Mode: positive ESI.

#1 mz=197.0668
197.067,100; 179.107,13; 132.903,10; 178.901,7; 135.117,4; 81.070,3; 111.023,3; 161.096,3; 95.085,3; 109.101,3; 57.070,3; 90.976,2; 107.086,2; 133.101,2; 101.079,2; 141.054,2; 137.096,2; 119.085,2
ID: Low-mass fragments fit 81.070 C6H9+, 57.070 C4H9+. No formula scored well. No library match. RT = 103 s

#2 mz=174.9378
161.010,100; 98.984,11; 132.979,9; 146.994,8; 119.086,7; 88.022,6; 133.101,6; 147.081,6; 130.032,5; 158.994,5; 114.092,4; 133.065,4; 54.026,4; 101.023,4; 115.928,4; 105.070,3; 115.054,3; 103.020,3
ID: No formula scored well. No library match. RT = 110 s

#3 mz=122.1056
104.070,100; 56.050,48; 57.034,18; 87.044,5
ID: No formula scored well. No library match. RT = 115 s

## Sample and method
Instrument: Q Exactive HF
Study design: Surface water samples from Luxembourgish rivers were collected roughly every four weeks and concentrated by solid-phase extraction. Extracts were screened for pharmaceuticals and their transformation products by non-target LC-HRMS. The design allows comparison of sampling year and month.
Setting: river, Luxembourg monitoring
Method: LC-HRMS Q Exactive HF, positive mode
Extract: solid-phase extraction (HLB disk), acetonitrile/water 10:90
Material: river surface water
Dataset: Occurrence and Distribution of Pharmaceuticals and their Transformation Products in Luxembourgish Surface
